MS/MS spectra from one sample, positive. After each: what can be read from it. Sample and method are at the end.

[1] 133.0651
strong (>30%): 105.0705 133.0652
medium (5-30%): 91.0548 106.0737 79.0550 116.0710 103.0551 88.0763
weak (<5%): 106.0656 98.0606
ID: The ion is C9H9O+. This scan alone may not settle the call. Estimated probability 0.98. Eluted at 674 s.
Fragment ions: 79.0550 C6H7+ loss of C3H2O; 91.0548 C7H7+ loss of C2H2O; 103.0551 C8H7+ loss of CH2O; 105.0705 C8H9+ loss of CO; 133.0652 C9H9O+ (precursor)

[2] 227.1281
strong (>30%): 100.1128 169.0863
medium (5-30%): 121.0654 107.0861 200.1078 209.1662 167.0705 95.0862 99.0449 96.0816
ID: C12H19O4+; most likely C12H18O4 as [M+H]+. No structure assigned. Estimated probability 0.90. Eluted at 674 s.
Fragment ions: 95.0862 C7H11+; 99.0449 C5H7O2+; 107.0861 C8H11+; 121.0654 C8H9O+; 167.0705 C9H11O3+ loss of C3H8O; 169.0863 C9H13O3+ loss of C3H6O

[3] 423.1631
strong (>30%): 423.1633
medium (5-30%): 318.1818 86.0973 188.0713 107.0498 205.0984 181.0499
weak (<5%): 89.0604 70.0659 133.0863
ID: Low-mass fragments fit 133.0863 C6H13O3+, 107.0498 C7H7O+, 89.0604 C4H9O2+, 86.0973 C5H12N+, 70.0659 C4H8N+. Often a marker: 89.0604 (polyethylene glycol unit), 86.0973 (leucine or isoleucine immonium); isomers are possible. Eluted at 674 s.

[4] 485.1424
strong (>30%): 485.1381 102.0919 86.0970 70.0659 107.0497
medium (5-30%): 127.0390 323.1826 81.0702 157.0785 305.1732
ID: Low-mass fragments fit 107.0497 C7H7O+, 102.0919 C5H12NO+, 86.0970 C5H12N+, 81.0702 C6H9+, 70.0659 C4H8N+. Often a marker: 86.0970 (leucine or isoleucine immonium), 70.0659 (proline immonium); isomers are possible. Eluted at 674 s.

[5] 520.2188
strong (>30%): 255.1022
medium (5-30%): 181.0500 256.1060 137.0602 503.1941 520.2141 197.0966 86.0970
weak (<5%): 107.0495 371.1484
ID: C26H34NO10+; most likely C26H30O10 as [M+NH4]+. No structure assigned. Estimated probability 0.78. Eluted at 674 s.
Fragment ions: 107.0495 C7H7O+; 137.0602 C8H9O2+; 181.0500 C9H9O4+; 197.0966 C14H13O+; 255.1022 C16H15O3+; 503.1941 C26H31O10+ loss of NH3

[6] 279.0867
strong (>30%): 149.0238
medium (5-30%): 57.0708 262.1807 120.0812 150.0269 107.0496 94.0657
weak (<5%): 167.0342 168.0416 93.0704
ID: Low-mass fragments fit 149.0238 C8H5O3+, 120.0812 C8H10N+, 107.0496 C7H7O+, 94.0657 C6H8N+. Often a marker: 149.0238 (phthalate); isomers are possible. Eluted at 675 s.

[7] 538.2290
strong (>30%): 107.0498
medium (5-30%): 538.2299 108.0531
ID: Tentative composition C26H36NO11+. This scan alone may not settle the call. Estimated probability 0.70. Eluted at 675 s.
Fragment ions: 107.0498 C7H7O+; 538.2299 C26H36NO11+ (precursor)

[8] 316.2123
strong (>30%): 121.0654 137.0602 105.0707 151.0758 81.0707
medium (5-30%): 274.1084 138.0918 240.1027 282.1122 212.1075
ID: Tentative composition C16H30NO5+. This spectrum alone may not be enough to confirm it. Estimated probability 0.60. Eluted at 675 s.
Fragment ions: 81.0707 C6H9+; 105.0707 C8H9+; 121.0654 C8H9O+; 137.0602 C8H9O2+; 138.0918 C8H12NO+; 151.0758 C9H11O2+
Structure candidates for C16H29NO5 [M+H]+, most likely first: COC(=O)CCC(=O)OCCN1C(C)(C)CC(O)CC1(C)C: 17%; C=C(CC(=O)OC)OOCCN1C(C)(C)CC(O)CC1(C)C: 3%; something else: 80%

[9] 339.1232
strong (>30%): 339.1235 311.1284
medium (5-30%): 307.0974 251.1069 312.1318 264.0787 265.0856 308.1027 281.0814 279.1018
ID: The ion is C20H19O5+. Possibly formed in the source. Eluted at 676 s.

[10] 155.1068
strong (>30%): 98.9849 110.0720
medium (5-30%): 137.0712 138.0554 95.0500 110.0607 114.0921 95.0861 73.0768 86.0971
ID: Mass differences fit C2H4O2 to 95.0861. Low-mass fragments fit 114.0921 C6H12NO+, 110.0720 C5H8N3+, 110.0607 C6H8NO+, 95.0861 C7H11+, 95.0500 C6H7O+, 86.0971 C5H12N+. Often a marker: 110.0720 (histidine immonium); isomers are possible. Eluted at 677 s.

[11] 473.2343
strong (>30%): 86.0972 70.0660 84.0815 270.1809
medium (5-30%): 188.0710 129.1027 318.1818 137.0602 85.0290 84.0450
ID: Low-mass fragments fit 129.1027 C6H13N2O+, 86.0972 C5H12N+, 85.0290 C4H5O2+, 84.0815 C5H10N+, 84.0450 C4H6NO+, 70.0660 C4H8N+. Often a marker: 86.0972 (leucine or isoleucine immonium), 84.0815 (lysine or pipecolate immonium), 70.0660 (proline immonium); isomers are possible. Eluted at 678 s.

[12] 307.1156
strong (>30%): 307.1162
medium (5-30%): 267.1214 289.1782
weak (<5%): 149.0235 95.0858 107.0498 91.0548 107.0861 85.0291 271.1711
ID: C14H20NaO6+; most likely C14H20O6 as [M+Na]+. No structure assigned. Estimated probability 0.78. Eluted at 679 s.
Fragment ions: 85.0291 C4H5O2+; 91.0548 C7H7+; 95.0858 C7H11+; 107.0498 C7H7O+; 107.0861 C8H11+; 149.0235 C8H5O3+; 307.1162 C14H20NaO6+ (precursor)

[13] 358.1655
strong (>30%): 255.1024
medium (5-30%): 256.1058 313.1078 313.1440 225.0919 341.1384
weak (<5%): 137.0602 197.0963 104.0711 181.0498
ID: Tentative composition C20H24NO5+. Estimated probability 0.75. Eluted at 681 s.
Fragment ions: 137.0602 C8H9O2+; 197.0963 C14H13O+; 225.0919 C15H13O2+; 255.1024 C16H15O3+; 313.1078 C18H17O5+ loss of C2H7N

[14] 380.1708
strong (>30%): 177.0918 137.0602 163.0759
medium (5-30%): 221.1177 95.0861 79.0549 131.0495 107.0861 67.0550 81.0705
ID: Tentative composition C19H26NO7+. Estimated probability 0.65. Eluted at 681 s.
Fragment ions: 67.0550 C5H7+; 79.0549 C6H7+; 81.0705 C6H9+; 95.0861 C7H11+; 107.0861 C8H11+; 131.0495 C9H7O+; 137.0602 C8H9O2+; 163.0759 C10H11O2+; 177.0918 C11H13O2+; 221.1177 C13H17O3+

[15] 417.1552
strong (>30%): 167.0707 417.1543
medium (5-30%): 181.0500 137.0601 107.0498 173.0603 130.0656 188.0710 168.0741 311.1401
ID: C22H25O8+; most likely C22H24O8 as [M+H]+. No structure assigned. Estimated probability 0.83. Eluted at 682 s.
Fragment ions: 107.0498 C7H7O+; 137.0601 C8H9O2+; 167.0707 C9H11O3+; 173.0603 C11H9O2+; 181.0500 C9H9O4+; 417.1543 C22H25O8+ (precursor)

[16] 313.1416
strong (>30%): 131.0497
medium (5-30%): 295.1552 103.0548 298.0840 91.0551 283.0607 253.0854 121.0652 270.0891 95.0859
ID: C17H22NaO4+; most likely C17H22O4 as [M+Na]+. No structure assigned. Estimated probability 0.75. Eluted at 684 s.
Fragment ions: 91.0551 C7H7+; 95.0859 C7H11+; 103.0548 C8H7+; 121.0652 C8H9O+; 131.0497 C9H7O+; 253.0854 C14H14NaO3+ loss of C3H8O

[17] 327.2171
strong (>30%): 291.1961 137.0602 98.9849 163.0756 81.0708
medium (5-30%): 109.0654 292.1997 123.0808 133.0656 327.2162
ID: C18H31O5+; most likely C18H30O5 as [M+H]+. No structure assigned. Estimated probability 0.89. Eluted at 684 s.
Fragment ions: 81.0708 C6H9+; 109.0654 C7H9O+; 123.0808 C8H11O+; 133.0656 C9H9O+; 137.0602 C8H9O2+; 163.0756 C10H11O2+; 327.2162 C18H31O5+ (precursor)

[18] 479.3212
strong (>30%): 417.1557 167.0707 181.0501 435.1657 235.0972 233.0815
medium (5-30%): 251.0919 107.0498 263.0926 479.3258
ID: C23H44N4NaO5+; most likely C23H44N4O5 as [M+Na]+. No structure assigned. This ion alone may not settle the call. Estimated probability 0.91. Eluted at 684 s.
Fragment ions: 107.0498 C7H7O+; 167.0707 C9H11O3+; 479.3258 C23H44N4NaO5+ (precursor)

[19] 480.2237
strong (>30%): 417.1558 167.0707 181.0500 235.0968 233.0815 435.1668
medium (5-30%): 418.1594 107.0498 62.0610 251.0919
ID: Tentative composition C24H34NO9+. Estimated probability 0.87. Eluted at 686 s.
Fragment ions: 107.0498 C7H7O+; 167.0707 C9H11O3+; 181.0500 C9H9O4+; 233.0815 C13H13O4+; 235.0968 C13H15O4+; 251.0919 C13H15O5+; 417.1558 C22H25O8+ loss of C2H9NO; 435.1668 C22H27O9+ loss of C2H7N

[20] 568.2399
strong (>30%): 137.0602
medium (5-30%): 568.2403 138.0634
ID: Tentative composition C27H38NO12+. Estimated probability 0.71. Eluted at 686 s.
Fragment ions: 137.0602 C8H9O2+; 568.2403 C27H38NO12+ (precursor)

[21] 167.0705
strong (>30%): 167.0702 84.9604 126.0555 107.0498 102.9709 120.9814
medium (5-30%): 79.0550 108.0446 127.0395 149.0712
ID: Tentative composition C9H11O3+. Possibly formed in the source. Much of the strong signal is not assigned to this ion. Eluted at 687 s.

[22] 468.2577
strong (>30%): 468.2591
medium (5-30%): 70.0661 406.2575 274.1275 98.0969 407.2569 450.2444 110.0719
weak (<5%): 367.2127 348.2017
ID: Low-mass fragments fit 110.0719 C5H8N3+, 98.0969 C6H12N+. Often a marker: 110.0719 (histidine immonium); isomers are possible. Eluted at 687 s.

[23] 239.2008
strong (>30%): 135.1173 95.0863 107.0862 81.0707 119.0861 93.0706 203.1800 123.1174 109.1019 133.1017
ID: C15H27O2+; most likely C15H26O2 as [M+H]+. No structure assigned. Estimated probability 0.74. Eluted at 688 s.
Fragment ions: 81.0707 C6H9+; 93.0706 C7H9+; 95.0863 C7H11+; 107.0862 C8H11+; 109.1019 C8H13+; 119.0861 C9H11+; 123.1174 C9H15+; 135.1173 C10H15+; 203.1800 C15H23+ loss of 2 H2O

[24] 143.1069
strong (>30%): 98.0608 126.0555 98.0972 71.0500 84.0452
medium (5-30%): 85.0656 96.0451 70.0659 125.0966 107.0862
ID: Mass differences fit H2O to 125.0966, 2 H2O to 107.0862. Low-mass fragments fit 125.0966 C8H13O+, 98.0972 C6H12N+, 98.0608 C5H8NO+, 85.0656 C5H9O+, 84.0452 C4H6NO+, 71.0500 C4H7O+, 70.0659 C4H8N+. Often a marker: 84.0452 (glutamate or glutamine fragment), 70.0659 (proline immonium); isomers are possible. Eluted at 688 s.

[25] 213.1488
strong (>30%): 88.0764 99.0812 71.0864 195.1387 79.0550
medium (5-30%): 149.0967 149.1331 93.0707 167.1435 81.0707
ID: C12H21O3+; most likely C12H20O3 as [M+H]+. No structure assigned. Estimated probability 0.77. Eluted at 689 s.
Fragment ions: 71.0864 C5H11+; 79.0550 C6H7+; 81.0707 C6H9+; 93.0707 C7H9+; 99.0812 C6H11O+; 149.0967 C10H13O+ loss of C2H8O2; 149.1331 C11H17+ loss of CH2O2 + H2O; 167.1435 C11H19O+ loss of CH2O2; 195.1387 C12H19O2+ loss of H2O

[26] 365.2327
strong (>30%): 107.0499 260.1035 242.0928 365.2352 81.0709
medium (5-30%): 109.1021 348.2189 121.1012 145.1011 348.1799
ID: Tentative composition C21H33O5+. Estimated probability 0.79. Eluted at 690 s.
Fragment ions: 81.0709 C6H9+; 107.0499 C7H7O+; 109.1021 C8H13+; 121.1012 C9H13+; 145.1011 C11H13+; 365.2352 C21H33O5+ (precursor)

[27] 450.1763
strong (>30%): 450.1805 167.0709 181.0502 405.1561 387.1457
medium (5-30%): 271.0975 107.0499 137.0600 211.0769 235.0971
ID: The ion is C22H28NO9+. This scan alone may not settle the call. Estimated probability 0.95. Eluted at 691 s.
Fragment ions: 107.0499 C7H7O+; 137.0600 C8H9O2+; 167.0709 C9H11O3+; 181.0502 C9H9O4+; 211.0769 C14H11O2+; 235.0971 C13H15O4+; 271.0975 C16H15O4+; 387.1457 C21H23O7+ loss of CH5NO2; 405.1561 C21H25O8+ loss of CH3NO; 450.1805 C22H28NO9+ (precursor)

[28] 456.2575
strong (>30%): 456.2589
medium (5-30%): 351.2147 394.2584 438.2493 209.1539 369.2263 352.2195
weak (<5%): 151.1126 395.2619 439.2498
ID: C21H39NNaO8+; most likely C21H39NO8 as [M+Na]+. No structure assigned. Estimated probability 0.96. Eluted at 691 s.
Fragment ions: 151.1126 C10H15O+; 209.1539 C13H21O2+; 369.2263 C18H34NaO6+ loss of C3H5NO2; 394.2584 C20H37NNaO5+ loss of CH2O3; 438.2493 C21H37NNaO7+ loss of H2O; 456.2589 C21H39NNaO8+ (precursor)

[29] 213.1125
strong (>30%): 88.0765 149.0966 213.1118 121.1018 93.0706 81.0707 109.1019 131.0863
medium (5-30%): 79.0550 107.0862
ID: Mass differences fit CH2O2 + H2O to 149.0966, C5H8O4 to 81.0707. Low-mass fragments fit 149.0966 C10H13O+, 121.1018 C9H13+, 109.1019 C8H13+, 107.0862 C8H11+, 93.0706 C7H9+, 88.0765 C4H10NO+, 81.0707 C6H9+, 79.0550 C6H7+. Eluted at 692 s.

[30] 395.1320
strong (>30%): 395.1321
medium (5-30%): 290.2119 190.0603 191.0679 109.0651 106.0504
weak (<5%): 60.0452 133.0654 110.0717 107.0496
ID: Tentative composition C17H24NaO9+. This ion alone may not settle the call. Eluted at 692 s.

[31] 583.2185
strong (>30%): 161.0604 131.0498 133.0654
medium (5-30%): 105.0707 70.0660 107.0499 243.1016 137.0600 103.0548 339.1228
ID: Low-mass fragments fit 107.0499 C7H7O+, 105.0707 C8H9+, 103.0548 C8H7+, 70.0660 C4H8N+. Often a marker: 70.0660 (proline immonium); isomers are possible. Eluted at 693 s.

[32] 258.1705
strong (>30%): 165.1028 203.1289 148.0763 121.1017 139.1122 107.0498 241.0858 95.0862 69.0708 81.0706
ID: Tentative composition C13H24NO4+. Estimated probability 0.68. Eluted at 693 s.
Fragment ions: 69.0708 C5H9+; 81.0706 C6H9+; 95.0862 C7H11+; 107.0498 C7H7O+; 121.1017 C9H13+; 139.1122 C9H15O+; 203.1289 C10H19O4+ loss of C3H5N

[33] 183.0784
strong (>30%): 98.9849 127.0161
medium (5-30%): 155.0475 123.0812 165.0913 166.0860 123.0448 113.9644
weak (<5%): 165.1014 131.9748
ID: [M+H]+ of C6H15O4P; best candidate, uncertain: Triethyl phosphate, CCOP(=O)(OCC)OCC. This spectrum alone may not be enough to confirm it. Estimated probability 0.69. Eluted at 695 s.
Fragment ions: 98.9849 H4O4P+ loss of C6H12; 127.0161 C2H8O4P+ loss of C4H8; 155.0475 C4H12O4P+ loss of C2H4
Structure candidates for C6H15O4P [M+H]+, most likely first: Triethyl phosphate, CCOP(=O)(OCC)OCC: 69%; something else: 31%

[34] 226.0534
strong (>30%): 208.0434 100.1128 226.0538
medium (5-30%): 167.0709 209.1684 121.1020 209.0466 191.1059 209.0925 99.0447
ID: Mass differences fit H2O to 208.0434. Low-mass fragments fit 99.0447 C5H7O2+. Eluted at 695 s.

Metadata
Species: Cyrtopodium glutiniferum
Instrument: Q Exactive Plus
Preparation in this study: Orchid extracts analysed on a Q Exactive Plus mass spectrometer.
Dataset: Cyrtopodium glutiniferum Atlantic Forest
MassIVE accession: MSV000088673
